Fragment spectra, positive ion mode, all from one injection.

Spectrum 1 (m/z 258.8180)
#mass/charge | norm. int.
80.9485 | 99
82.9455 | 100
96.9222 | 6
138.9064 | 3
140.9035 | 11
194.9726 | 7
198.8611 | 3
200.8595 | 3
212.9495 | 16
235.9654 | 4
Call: Reads as inorganic or metal-containing ion. (p = 0.80). Elutes at 0.7 min.

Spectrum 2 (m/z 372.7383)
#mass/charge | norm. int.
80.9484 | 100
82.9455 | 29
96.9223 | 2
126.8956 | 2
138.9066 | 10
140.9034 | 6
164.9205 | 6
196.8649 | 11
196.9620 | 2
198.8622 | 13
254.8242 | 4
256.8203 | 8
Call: Reads as inorganic or metal-containing ion. (p = 0.80). Elutes at 0.7 min.

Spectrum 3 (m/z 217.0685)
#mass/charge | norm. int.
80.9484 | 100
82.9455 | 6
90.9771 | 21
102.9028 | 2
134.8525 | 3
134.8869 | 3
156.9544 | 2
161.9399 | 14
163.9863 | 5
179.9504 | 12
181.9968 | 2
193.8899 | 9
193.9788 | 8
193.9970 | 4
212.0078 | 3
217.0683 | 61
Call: Reads as inorganic or metal-containing ion. (p = 0.80). Elutes at 0.7 min.

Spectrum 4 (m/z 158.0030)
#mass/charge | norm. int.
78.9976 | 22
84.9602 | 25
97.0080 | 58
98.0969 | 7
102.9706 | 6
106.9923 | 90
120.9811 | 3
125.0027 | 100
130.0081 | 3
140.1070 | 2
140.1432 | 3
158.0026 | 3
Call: Likely calcium adduct ion: CaC6H4N3+. (p = 0.67). Elutes at 0.7 min.

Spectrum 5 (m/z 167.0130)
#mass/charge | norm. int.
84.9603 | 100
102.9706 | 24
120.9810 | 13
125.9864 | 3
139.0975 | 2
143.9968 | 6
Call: Reads as inorganic or metal-containing ion. (p = 0.80). Elutes at 0.7 min.

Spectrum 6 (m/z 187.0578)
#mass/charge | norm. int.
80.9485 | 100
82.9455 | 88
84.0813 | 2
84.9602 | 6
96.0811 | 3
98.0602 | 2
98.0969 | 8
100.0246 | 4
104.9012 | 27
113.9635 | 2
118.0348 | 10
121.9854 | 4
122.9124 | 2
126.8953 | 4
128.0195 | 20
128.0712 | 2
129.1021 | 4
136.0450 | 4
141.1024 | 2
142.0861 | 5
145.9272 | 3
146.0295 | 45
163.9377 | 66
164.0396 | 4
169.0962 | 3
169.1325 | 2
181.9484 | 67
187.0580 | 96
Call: Ion formula probably C6H12NaO5+. The call may need more than this one scan. Much of the strong signal is not assigned to this ion. Elutes at 0.7 min.

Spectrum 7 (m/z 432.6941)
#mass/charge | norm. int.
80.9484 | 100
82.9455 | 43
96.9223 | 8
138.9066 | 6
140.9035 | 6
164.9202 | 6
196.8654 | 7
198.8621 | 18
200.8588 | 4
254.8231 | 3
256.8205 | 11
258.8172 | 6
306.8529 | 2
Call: Reads as inorganic or metal-containing ion. (p = 0.80). Elutes at 0.7 min.

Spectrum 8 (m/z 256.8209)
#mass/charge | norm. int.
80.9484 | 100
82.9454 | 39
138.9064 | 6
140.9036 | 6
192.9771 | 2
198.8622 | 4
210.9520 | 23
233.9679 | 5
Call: Reads as inorganic or metal-containing ion. (p = 0.80). Elutes at 0.8 min.

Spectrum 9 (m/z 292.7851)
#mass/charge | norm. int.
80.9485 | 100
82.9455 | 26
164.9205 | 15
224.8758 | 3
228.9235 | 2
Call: Reads as inorganic or metal-containing ion. (p = 0.80). Elutes at 0.8 min.

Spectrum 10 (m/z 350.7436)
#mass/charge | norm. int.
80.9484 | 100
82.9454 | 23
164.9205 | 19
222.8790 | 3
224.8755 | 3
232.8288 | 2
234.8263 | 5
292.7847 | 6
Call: Reads as inorganic or metal-containing ion. (p = 0.80). Elutes at 0.8 min.

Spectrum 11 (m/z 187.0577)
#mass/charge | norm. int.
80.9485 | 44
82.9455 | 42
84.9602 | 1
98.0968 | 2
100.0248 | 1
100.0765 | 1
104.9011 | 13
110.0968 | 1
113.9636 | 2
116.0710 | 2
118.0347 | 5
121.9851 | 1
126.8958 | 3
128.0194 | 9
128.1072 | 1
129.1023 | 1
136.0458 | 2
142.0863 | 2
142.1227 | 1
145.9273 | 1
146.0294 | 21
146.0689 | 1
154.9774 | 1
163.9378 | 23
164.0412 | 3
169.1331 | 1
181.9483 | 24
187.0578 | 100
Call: Ion formula probably C6H12NaO5+. This ion alone may not settle the call. Elutes at 0.8 min.

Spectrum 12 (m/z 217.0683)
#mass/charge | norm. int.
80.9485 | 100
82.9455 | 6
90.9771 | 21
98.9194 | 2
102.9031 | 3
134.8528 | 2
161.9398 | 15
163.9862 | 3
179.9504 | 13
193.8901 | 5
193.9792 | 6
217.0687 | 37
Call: Reads as inorganic or metal-containing ion. (p = 0.80). Elutes at 0.8 min.

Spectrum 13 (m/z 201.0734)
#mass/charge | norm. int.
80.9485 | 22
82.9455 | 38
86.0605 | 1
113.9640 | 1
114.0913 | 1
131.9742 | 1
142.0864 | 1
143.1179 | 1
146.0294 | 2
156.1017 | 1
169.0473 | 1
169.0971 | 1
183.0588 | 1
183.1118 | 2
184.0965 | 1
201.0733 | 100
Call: Ion formula probably C7H14NaO5+. A better scan would help confirm this. Elutes at 0.9 min.

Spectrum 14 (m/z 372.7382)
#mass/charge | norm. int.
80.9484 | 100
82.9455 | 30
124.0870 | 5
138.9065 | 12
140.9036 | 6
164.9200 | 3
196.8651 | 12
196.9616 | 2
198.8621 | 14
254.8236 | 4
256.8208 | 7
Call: Reads as inorganic or metal-containing ion. (p = 0.80). Elutes at 0.9 min.

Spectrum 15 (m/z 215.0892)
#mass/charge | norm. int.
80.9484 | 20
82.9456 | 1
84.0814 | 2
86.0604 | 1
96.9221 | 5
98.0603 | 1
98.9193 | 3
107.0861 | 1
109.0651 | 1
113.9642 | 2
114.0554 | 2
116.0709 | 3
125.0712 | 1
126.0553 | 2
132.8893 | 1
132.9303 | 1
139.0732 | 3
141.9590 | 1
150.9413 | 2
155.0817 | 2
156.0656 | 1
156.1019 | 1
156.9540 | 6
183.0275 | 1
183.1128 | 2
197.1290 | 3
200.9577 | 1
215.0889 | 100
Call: Ion formula probably C8H16NaO5+. The call may need more than this one scan. Elutes at 0.9 min.

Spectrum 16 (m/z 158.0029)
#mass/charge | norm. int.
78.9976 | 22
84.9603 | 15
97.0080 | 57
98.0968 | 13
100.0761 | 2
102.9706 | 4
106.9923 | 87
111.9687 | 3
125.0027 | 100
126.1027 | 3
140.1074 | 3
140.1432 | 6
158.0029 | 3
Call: No formula scored well. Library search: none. Elutes at 0.9 min.

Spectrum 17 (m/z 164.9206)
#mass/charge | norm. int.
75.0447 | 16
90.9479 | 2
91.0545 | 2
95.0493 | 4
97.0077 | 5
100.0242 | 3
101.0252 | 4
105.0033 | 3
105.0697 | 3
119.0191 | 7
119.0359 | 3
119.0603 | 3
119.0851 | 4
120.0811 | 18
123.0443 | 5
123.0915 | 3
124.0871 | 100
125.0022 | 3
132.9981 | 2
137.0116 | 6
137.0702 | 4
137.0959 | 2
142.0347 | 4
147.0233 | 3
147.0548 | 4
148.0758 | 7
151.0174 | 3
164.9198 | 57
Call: No formula scored well. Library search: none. Elutes at 0.9 min.

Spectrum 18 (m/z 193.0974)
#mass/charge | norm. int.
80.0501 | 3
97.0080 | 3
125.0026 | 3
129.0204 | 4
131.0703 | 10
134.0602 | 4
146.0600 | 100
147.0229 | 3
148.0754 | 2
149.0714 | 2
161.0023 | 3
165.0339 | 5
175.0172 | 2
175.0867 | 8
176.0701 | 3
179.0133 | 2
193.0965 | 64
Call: Tentatively 3-[2-(hydroxyamino)ethyl]-1H-indol-5-ol, ONCCc1c[nH]c2ccc(O)cc12 (C10H12N2O2, [M+H]+). (p = 0.60). Elutes at 1.0 min.
Assigned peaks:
193.0965 = C10H13N2O2+ precursor
175.0867 = C10H11N2O+ (loss of H2O)
146.0600 = C9H8NO+ (loss of CH5NO)
Possible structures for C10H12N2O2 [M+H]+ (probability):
3-[2-(hydroxyamino)ethyl]-1H-indol-5-ol, ONCCc1c[nH]c2ccc(O)cc12 (0.60)
O=c1cccc2n1CC1CC2CNO1 (in silico) (0.03)
none of these (0.37)

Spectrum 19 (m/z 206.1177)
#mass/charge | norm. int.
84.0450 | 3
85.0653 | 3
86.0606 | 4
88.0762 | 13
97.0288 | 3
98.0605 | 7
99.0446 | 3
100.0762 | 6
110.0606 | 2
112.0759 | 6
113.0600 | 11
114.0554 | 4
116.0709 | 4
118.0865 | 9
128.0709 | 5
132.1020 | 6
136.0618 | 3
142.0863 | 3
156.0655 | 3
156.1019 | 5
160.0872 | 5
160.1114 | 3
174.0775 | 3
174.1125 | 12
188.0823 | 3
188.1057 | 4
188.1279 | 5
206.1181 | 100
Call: Ion formula probably C12H16NO2+. (p = 0.81). Elutes at 1.0 min.
Assigned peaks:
206.1181 = C12H16NO2+ precursor
188.0823 = C12H12O2+•
160.1114 = C11H14N+ (loss of CH2O2)
156.1019 = C8H14NO2+ (loss of C4H2)
142.0863 = C7H12NO2+ (loss of C5H4)
128.0709 = C6H10NO2+ (loss of C6H6)
118.0865 = C5H12NO2+ (loss of C7H4)
116.0709 = C5H10NO2+ (loss of C7H6)
114.0554 = C5H8NO2+ (loss of C7H8)
113.0600 = C6H9O2+ (loss of C6H7N)
112.0759 = C6H10NO+ (loss of C6H6O)
110.0606 = C6H8NO+ (loss of C6H8O)
100.0762 = C5H10NO+
99.0446 = C5H7O2+
98.0605 = C5H8NO+
97.0288 = C5H5O2+
88.0762 = C4H10NO+
86.0606 = C4H8NO+
85.0653 = C5H9O+
84.0450 = C4H6NO+

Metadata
Source given for the study: environmental samples
Acquired on: Q Exactive
Preparation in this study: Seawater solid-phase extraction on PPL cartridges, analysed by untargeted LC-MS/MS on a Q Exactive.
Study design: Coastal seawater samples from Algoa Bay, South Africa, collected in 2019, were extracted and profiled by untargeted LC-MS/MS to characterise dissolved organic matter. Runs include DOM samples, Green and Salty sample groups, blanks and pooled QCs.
Extract: PPL solid-phase extraction
Material: coastal sea water DOM
Title: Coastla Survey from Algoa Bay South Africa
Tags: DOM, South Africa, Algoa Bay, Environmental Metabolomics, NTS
